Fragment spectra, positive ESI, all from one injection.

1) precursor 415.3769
67.055 4 C5H7+
83.086 2
85.102 3
95.086 6 C7H11+
97.103 3
113.132 3
123.116 2
221.099 4
232.977 3
293.054 3
295.008 3
303.081 3
305.312 4
323.325 6
323.337 8
341.337 12
397.367 100 C25H49O3+ (loss of H2O)
415.376 40 precursor
Result: Tentatively the lipid MG 22:0 (C25H50O4, [M+H]+). Retention time: 334 s.

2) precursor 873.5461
184.074 13
195.036 17
253.089 5
327.292 6
611.530 9
611.548 7 C38H76O3P+
612.543 17
613.534 100
678.498 7
679.381 8 C33H60O12P+ (loss of C13H22O)
679.513 25 C40H71O8+ (loss of C6H11O5P)
688.622 6
705.519 9
776.623 5
793.602 12
813.494 4 C43H74O12P+ (loss of C3H8O)
856.553 5
873.538 45
Result: Likely the lipid PI 37:4 (C46H81O13P, [M+H]+). This scan alone may not settle the call. Retention time: 336 s.

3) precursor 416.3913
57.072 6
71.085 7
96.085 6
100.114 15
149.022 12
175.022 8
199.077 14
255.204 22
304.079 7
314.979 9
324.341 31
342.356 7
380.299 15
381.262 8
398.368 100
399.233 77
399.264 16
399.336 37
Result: By mass alone: 71.085 C5H11+. Retention time: 336 s.

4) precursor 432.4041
57.072 3
71.088 2
81.072 2
83.087 1
85.102 2
95.086 3
97.101 2
109.103 2
111.117 1
123.117 2
125.133 1
137.131 1
305.318 4
323.329 17 C22H43O+ (loss of C3H11NO3)
341.343 6 C22H45O2+ (loss of C3H9NO2)
397.367 100 C25H49O3+ (loss of H2O + NH3)
415.376 56 C25H51O4+ (loss of NH3)
432.400 14 precursor
Result: Tentatively the lipid MG 22:0 (C25H50O4, [M+NH4]+). Retention time: 337 s.

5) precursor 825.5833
184.073 1
264.268 11 C18H34N+
411.058 1
518.529 2
530.526 9 C36H68NO+
532.546 2
548.538 24 C36H70NO2+
566.549 5 C36H72NO3+
639.520 1
640.522 4
640.546 3
710.592 100
710.831 1
728.602 32 C42H82NO8+ (loss of H3NO3S)
790.538 4
808.558 49 C42H82NO11S+ (loss of NH3)
Result: Ion formula C42H85N2O11S+; adduct and structure open. Likely class: Sphingolipids. Retention time: 338 s.

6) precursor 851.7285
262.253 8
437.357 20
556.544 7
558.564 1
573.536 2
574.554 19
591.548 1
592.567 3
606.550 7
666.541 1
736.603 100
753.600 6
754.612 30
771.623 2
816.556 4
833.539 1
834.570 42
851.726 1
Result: Ion formula probably C50H100NaO8+. This ion alone may not settle the call. Much of the strong signal is not assigned to this ion. Retention time: 340 s.

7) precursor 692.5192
184.073 11 C5H15NO4P+
549.487 100 C35H65O4+ (loss of C2H10NO4P)
577.515 1
675.495 7 C37H72O8P+ (loss of NH3)
692.521 48 precursor
Result: Tentatively the lipid PC 29:0 (C37H74NO8P, [M+H]+). Retention time: 342 s.

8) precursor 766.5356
183.041 1
184.071 1
313.274 3
367.266 1
421.269 2
577.518 15 C37H69O4+ (loss of C6H8NO4P)
579.527 4
580.526 3
581.536 4
623.500 100
625.517 2
749.511 13 C43H74O8P+ (loss of NH3)
766.536 34 precursor
Result: Ion formula probably C43H77NO8P+. Retention time: 343 s.

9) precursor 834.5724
250.251 1
262.252 18 C18H32N+
280.262 2
544.543 1
556.544 9 C38H70NO+
574.552 24
592.566 3
649.515 18 C43H69O4+ (loss of CH15NO7S)
736.607 100 C44H82NO7+ (loss of H2O4S)
754.618 26 C44H84NO8+ (loss of SO3)
816.576 3
834.570 48 precursor
Result: Ion formula probably C44H84NO11S+. Retention time: 343 s.

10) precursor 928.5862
341.305 2
651.531 100
911.562 17 C49H84O13P+ (loss of NH3)
928.587 13 precursor
Result: Tentatively the lipid PI 40:6 (C49H83O13P, [M+NH4]+). Retention time: 343 s.

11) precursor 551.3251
57.077 3
59.062 3
69.071 2
85.101 3
147.113 2
239.235 4 C16H31O+
283.224 3
284.226 2
312.267 3
327.080 23 C18H16O4P+
327.103 6
383.139 43 C22H24O4P+ (loss of C12H24)
439.205 100 C26H32O4P+ (loss of C8H16)
493.681 3
495.263 79 C30H40O4P+ (loss of C4H8)
495.296 3
534.385 4
551.324 85 precursor
Result: Tentatively bis(2,4-ditert-butylphenyl) phenyl phosphate, CC(C)(C)c1ccc(OP(=O)(Oc2ccccc2)Oc2ccc(C(C)(C)C)cc2C(C)(C)C)c(C(C)(C)C)c1 (C34H47O4P, [M+H]+). Likely class: Organic phosphoric acids and derivatives. Retention time: 344 s.
Candidates for C34H47O4P [M+H]+, with the chance of each: bis(2,4-ditert-butylphenyl) phenyl phosphate, CC(C)(C)c1ccc(OP(=O)(Oc2ccccc2)Oc2ccc(C(C)(C)C)cc2C(C)(C)C)c(C(C)(C)C)c1: 0.54; something else: 0.46

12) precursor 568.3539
284.295 3
284.308 1
327.078 7 C18H16O4P+
383.140 17 C22H24O4P+ (loss of C12H27N)
439.202 59 C26H32O4P+ (loss of C8H19N)
495.265 38 C30H40O4P+ (loss of C4H11N)
550.557 9
551.326 100 C34H48O4P+ (loss of NH3)
568.354 13 precursor
Result: Ion C34H51NO4P+, likely [M+NH4]+ of C34H47O4P; structure open. Retention time: 345 s.
Candidates for C34H47O4P [M+NH4]+, with the chance of each: bis(2,4-ditert-butylphenyl) phenyl phosphate, CC(C)(C)c1ccc(OP(=O)(Oc2ccccc2)Oc2ccc(C(C)(C)C)cc2C(C)(C)C)c(C(C)(C)C)c1: 0.22; CC(C)(C)c1ccc(OP(=O)(Oc2ccc(C(C)(C)C)cc2)Oc2ccc(C(C)(C)C)cc2C(C)(C)C)cc1 (in silico): 0.12; something else: 0.66

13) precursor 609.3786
59.062 14
104.107 20 C5H14NO+
105.110 5
184.073 85 C5H15NO4P+
185.075 21
195.037 7
258.111 7
313.282 4
591.455 57
609.377 100 precursor
Result: Ion formula probably C36H54N2O4P+. This ion alone may not settle the call. Retention time: 345 s.

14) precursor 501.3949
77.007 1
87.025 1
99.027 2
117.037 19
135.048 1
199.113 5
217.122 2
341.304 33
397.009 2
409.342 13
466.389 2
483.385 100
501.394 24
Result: Neutral losses: H2O to 483.385. Tentative formulas, best first: C29H57O4S+ (score 0.58, explains 78%). Top candidate: [M+H]+ of C29H56O4S. If C29H57O4S+: fragment formulas: 483.385 C29H55O3S+, 341.304 C21H41O3+, 117.037 C5H9OS+. Retention time: 347 s.

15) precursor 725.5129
116.969 2
183.046 2
195.036 28
262.252 6
263.247 4
263.259 3
287.233 2
313.274 12 C19H37O3+
343.263 2
367.282 2
421.267 3
527.503 4
544.508 3
545.501 12 C33H70O3P+ (loss of C8H4O5)
599.500 100
627.515 2
707.560 20
707.579 8
Result: Ion formula probably C41H74O8P+. Retention time: 347 s.
Candidates for C41H73O8P [M+H]+, with the chance of each: CCCCCC=CCC=CCC=CCC=CCCCC(=O)OC(COC(=O)CCCCCCCCCCCCCCC)COP(=O)(O)OCC: 0.46; CCCCCC=CCC=CCCCCCCCC(=O)OCC(COP(=O)(O)OCC)OC(=O)CCCCCCCC=CCC=CCCCCC: 0.11; something else: 0.43

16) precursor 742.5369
183.041 1
269.226 1
313.273 10 C19H37O3+
421.271 2
599.500 100
725.506 11 C41H74O8P+ (loss of NH3)
742.533 16 precursor
Result: Tentatively CCCCCC=CCC=CCC=CCC=CCCCC(=O)OC(COC(=O)CCCCCCCCCCCCCCC)COP(=O)(O)OCC or a related isomer (C41H73O8P, [M+NH4]+). Likely class: Glycerophospholipids. Retention time: 348 s.
Candidates for C41H73O8P [M+NH4]+, with the chance of each: CCCCCC=CCC=CCC=CCC=CCCCC(=O)OC(COC(=O)CCCCCCCCCCCCCCC)COP(=O)(O)OCC: 0.52; CCCCCC=CCC=CCC=CCC=CCCCC(=O)OCC(COP(=O)(O)OCC)OC(=O)CCCCCCCCCCCCCCC (in silico): 0.03; something else: 0.45

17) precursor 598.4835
58.997 1
76.023 9
95.086 1
122.027 21 C3H8NO2S+
239.238 4 C16H31O+
314.250 15
342.246 62 C19H36NO2S+
360.256 65 C19H38NO3S+
563.467 1
598.482 100 precursor
Result: Ion formula probably C35H68NO4S+. Likely class: Carboxylic acids and derivatives. Retention time: 350 s.
Candidates for C35H67NO4S [M+H]+, with the chance of each: 2-[di(hexadecanoyl)amino]-3-sulfanylpropanoic acid, CCCCCCCCCCCCCCCC(=O)N(C(=O)CCCCCCCCCCCCCCC)C(CS)C(=O)O: 0.24; 2-(hexadecanoylamino)-3-hexadecanoylsulfanylpropanoic acid, CCCCCCCCCCCCCCCC(=O)NC(CSC(=O)CCCCCCCCCCCCCCC)C(=O)O: 0.13; something else: 0.63

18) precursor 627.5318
81.072 1
91.056 1
95.087 1
119.086 1 C9H11+
133.102 1
149.074 1
203.180 2 C15H23+
267.269 1 C18H35O+
269.228 1 C20H29+
341.305 19 C21H41O3+
395.315 1 C24H43O4+
420.383 2
497.413 11
609.463 6
625.526 1
627.531 100
Result: Ion formula probably C41H71O4+. Retention time: 352 s.

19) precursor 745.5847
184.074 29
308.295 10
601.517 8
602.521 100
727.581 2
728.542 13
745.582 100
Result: Ion formula probably C41H82N2O7P+. Retention time: 354 s.

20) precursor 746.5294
155.011 1
184.073 3
264.270 1
265.254 2
279.269 2
310.275 18 C19H36NO2+
311.258 7 C19H35O3+
338.307 1
339.290 98 C21H39O3+
361.273 1
408.251 7
419.255 2
506.286 4 C24H45NO8P+
561.521 11 C37H69O3+ (loss of C3H8NO6P)
603.529 1
605.491 1
728.524 3
746.531 100 precursor
Result: Tentatively the lipid PS O-34:2 (C40H76NO9P, [M+H]+). Retention time: 363 s.

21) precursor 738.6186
184.074 5 C12H10NO+
185.079 1
252.268 2 C17H34N+
264.268 18 C18H34N+
282.278 3 C18H36NO+
311.256 2 C19H35O3+
313.274 2 C19H37O3+
444.336 1 C24H46NO6+
546.567 2
558.560 9 C38H72NO+ (loss of C6H12O6)
560.566 2
560.589 1
576.564 1
576.581 3
597.483 20
626.508 1
736.111 1
738.619 100 precursor
Result: Ion formula probably C44H84NO7+. Retention time: 370 s.

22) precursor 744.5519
184.073 24 C5H15NO4P+
262.255 1
263.253 1
285.243 4 C17H33O3+
311.257 5 C19H35O3+
337.273 4 C21H37O3+
546.516 2
547.468 10
563.520 1
564.527 2
565.481 3 C35H65O5+ (loss of C6H14NO3P)
601.516 3 C39H69O4+ (loss of C2H10NO4P)
603.533 3 C39H71O4+ (loss of C2H8NO4P)
726.575 8
727.520 1
742.156 1
744.550 100 precursor
Result: Ion formula probably C41H79NO8P+. Retention time: 370 s.

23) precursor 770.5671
184.073 8 C5H15NO4P+
313.274 1
627.534 100 C41H71O4+ (loss of C2H10NO4P)
629.542 1
753.541 11 C43H78O8P+ (loss of NH3)
770.565 58 precursor
Result: Ion formula probably C43H81NO8P+. Retention time: 371 s.
Candidates for C43H77O8P [M+NH4]+, with the chance of each: CCCCCC=CCC=CCCCCCCCCCC(=O)OC(COC(=O)CCCCCCCC=CCC=CCCCCC)COP(=O)(O)OCC: 0.30; CCCCCCC=CCC=CCCCCCCCC(=O)OCC(COP(=O)(O)OCC)OC(=O)CCCCCCCC=CCC=CCCCCCC: 0.06; CCCCC=CCC=CCCCCCCCC(=O)OCC(COP(=O)(O)OCC)OC(=O)CCCCCCCCCC=CCC=CCCCCCC: 0.03; something else: 0.61

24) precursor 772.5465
155.009 1
184.074 2
265.250 2
290.287 1
336.291 12 C21H38NO2+
339.289 75 C21H39O3+
352.281 1
419.253 1
434.266 6 C21H41NO6P+
506.285 3 C24H45NO8P+
587.537 8 C39H71O3+ (loss of C3H8NO6P)
628.534 1
629.537 9
754.535 1
772.547 100 precursor
Result: Tentatively the lipid PS O-36:3 (C42H78NO9P, [M+H]+). Retention time: 371 s.

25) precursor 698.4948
119.086 33 C9H11+
129.055 1
133.065 1
135.081 1
413.326 6 C24H45O5+
547.399 8 C33H55O6+ (loss of C9H13NO)
561.377 4 C33H53O7+ (loss of C9H15N)
663.460 2
679.292 1
681.470 100 C42H65O7+ (loss of NH3)
698.497 35 precursor
Result: Ion formula probably C42H68NO7+. Retention time: 372 s.
Candidates for C42H64O7 [M+NH4]+, with the chance of each: CCCCCCCCCCCCCCCCCC(=O)OCC(O)C1OC(c2ccc(C)c(C)c2)OC2COC(c3ccc(C)c(C)c3)OC21: 0.14; something else: 0.86

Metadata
Organism: Mus musculus
Time: 36 weeks of age
Treatment: control diet
Genotype: wild type
Material: sciatic nerve
Method: QTOF positive mode
Strain: BTBR
Project: Metabolomics Workbench ST000780 - GNPS - High fat diet and sciatic nerves functions
Repository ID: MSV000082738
